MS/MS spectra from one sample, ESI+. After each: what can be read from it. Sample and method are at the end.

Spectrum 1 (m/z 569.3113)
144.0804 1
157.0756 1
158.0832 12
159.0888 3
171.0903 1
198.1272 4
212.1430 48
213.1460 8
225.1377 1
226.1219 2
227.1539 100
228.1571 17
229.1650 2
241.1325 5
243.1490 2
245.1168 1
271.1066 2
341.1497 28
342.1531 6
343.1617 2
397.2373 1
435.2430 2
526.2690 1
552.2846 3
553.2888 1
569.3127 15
Tentative composition C34H41N4O4+. RT 220 s.
Structure candidates for C34H40N4O4 [M+H]+, most likely first: CN1CCCC1c1cncc(C#CC(C)(C)OC(=O)C=CC(=O)OC(C)(C)C#Cc2cncc(C3CCCN3C)c2)c1: 0.14 | Cc1cc2c(cc1C)CC(CC1CN(OC(=O)C=CC(=O)ON3C=NC(CC4Cc5cc(C)c(C)cc5C4)C3)C=N1)C2: 0.11 | CNC(=O)C(Cc1ccc2ccccc2c1)N(CCC(=O)OC)C(=O)C(CC(C)C)NCc1cnc2ccccc2c1: 0.06 | something else: 0.69
Annotated peaks: 158.0832 C10H10N2+• | 212.1430 C15H18N+ | 227.1539 C15H19N2+ | 241.1325 C15H17N2O+ | 341.1497 C19H21N2O4+ | 569.3127 C34H41N4O4+ (precursor)

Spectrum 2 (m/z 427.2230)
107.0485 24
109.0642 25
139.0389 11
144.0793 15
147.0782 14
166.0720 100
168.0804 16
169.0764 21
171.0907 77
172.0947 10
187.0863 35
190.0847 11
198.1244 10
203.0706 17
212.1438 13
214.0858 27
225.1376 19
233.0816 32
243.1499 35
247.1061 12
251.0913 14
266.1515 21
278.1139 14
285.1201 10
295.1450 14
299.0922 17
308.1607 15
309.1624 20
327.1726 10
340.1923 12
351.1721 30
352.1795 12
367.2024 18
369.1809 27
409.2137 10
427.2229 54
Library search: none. Formula: undetermined. Precursor loses C2H4O2 to 367.2024. By mass alone: 171.0907 C11H11N2+, 139.0389 C7H7O3+. RT 220 s.

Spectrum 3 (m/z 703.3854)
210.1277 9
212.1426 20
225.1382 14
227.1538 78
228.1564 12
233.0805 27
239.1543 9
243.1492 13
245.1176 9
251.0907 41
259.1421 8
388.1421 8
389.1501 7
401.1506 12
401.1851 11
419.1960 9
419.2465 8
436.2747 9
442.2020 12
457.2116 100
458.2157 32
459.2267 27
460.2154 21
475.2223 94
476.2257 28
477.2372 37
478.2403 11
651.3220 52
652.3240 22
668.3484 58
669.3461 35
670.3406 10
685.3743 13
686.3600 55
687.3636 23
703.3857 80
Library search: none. Formula: undetermined. Precursor loses NH3 to 686.3600, H2O to 685.3743, H2O + NH3 to 668.3484. RT 222 s.

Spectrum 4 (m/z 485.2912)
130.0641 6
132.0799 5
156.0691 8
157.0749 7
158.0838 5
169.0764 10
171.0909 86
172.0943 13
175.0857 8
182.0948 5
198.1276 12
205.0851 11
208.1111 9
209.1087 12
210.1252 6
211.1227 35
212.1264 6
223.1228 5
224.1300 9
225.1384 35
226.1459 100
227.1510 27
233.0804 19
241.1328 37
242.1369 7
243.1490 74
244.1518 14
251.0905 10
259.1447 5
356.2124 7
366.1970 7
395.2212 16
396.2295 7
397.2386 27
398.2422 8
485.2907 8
Tentative composition C30H37N4O2+. RT 227 s.
Annotated peaks: 130.0641 C9H8N+ | 132.0799 C9H10N+ | 157.0749 C10H9N2+ | 169.0764 C11H9N2+ | 171.0909 C11H11N2+ | 175.0857 C10H11N2O+ | 198.1276 C14H16N+ | 205.0851 C10H11N3O2+• | 208.1111 C15H14N+ | 211.1227 C14H15N2+ | 223.1228 C15H15N2+ | 225.1384 C15H17N2+ | 226.1459 C15H18N2+• | 233.0804 C14H9N4+ | 241.1328 C15H17N2O+ | 243.1490 C15H19N2O+ | 259.1447 C15H19N2O2+ | 356.2124 C24H26N3+ | 395.2212 C26H27N4+ loss of C4H10O2 | 397.2386 C26H29N4+ loss of C4H8O2 | 485.2907 C30H37N4O2+ (precursor)

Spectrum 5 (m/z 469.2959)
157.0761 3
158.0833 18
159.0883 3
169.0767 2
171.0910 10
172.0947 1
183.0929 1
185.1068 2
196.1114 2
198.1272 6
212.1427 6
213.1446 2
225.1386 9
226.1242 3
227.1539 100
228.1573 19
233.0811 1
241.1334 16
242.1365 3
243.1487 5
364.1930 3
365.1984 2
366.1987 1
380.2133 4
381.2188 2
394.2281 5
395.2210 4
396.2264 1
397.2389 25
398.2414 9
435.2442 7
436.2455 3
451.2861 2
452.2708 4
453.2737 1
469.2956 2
C30H37N4O+; most likely C30H36N4O as [M+H]+. No structure assigned. RT 227 s.
Annotated peaks: 158.0833 C10H10N2+• | 171.0910 C11H11N2+ | 198.1272 C14H16N+ | 212.1427 C15H18N+ | 225.1386 C15H17N2+ | 227.1539 C15H19N2+ | 241.1334 C15H17N2O+ | 243.1487 C15H19N2O+ | 395.2210 C26H27N4+ loss of C4H10O | 397.2389 C26H29N4+ loss of C4H8O | 469.2956 C30H37N4O+ (precursor)

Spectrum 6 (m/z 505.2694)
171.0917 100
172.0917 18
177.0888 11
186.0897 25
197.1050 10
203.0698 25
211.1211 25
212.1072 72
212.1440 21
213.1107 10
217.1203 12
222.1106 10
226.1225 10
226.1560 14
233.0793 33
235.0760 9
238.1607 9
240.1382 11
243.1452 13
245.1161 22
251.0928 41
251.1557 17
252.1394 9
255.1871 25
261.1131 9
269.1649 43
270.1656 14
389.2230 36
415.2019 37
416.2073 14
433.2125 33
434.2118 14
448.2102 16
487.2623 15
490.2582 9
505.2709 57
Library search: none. Ranked ion formulas (unconfirmed): C22H41N4O7S+ (score 0.12, explains 96%). RT 229 s.

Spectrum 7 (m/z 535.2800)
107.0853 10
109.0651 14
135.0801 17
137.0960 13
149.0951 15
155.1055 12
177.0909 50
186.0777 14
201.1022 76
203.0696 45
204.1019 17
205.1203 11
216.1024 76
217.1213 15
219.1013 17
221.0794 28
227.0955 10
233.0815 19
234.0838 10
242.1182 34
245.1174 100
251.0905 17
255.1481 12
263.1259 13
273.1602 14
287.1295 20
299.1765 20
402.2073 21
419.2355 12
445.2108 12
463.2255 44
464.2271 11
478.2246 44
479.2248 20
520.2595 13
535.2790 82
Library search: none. Ranked ion formulas (unconfirmed): C31H39N2O6+ (score 0.12, explains 86%). By mass alone: 137.0960 C9H13O+, 109.0651 C7H9O+, 107.0853 C8H11+. RT 229 s.

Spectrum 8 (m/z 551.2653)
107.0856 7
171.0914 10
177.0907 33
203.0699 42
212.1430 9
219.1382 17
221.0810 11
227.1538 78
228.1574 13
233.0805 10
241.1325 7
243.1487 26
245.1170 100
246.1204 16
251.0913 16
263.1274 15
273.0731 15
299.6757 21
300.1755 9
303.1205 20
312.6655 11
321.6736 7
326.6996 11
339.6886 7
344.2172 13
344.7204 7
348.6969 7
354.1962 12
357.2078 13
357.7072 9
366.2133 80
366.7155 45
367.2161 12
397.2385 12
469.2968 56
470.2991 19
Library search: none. Formula: undetermined. By mass alone: 171.0914 C11H11N2+, 107.0856 C8H11+. RT 231 s.

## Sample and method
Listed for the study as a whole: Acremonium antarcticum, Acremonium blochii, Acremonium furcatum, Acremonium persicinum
Mass spectrometer: impact HD
Preparation in this study: Fungi grown on Cheerios-based medium, extracted, analysed by LC-MS/MS on a Bruker impact HD QTOF.
Run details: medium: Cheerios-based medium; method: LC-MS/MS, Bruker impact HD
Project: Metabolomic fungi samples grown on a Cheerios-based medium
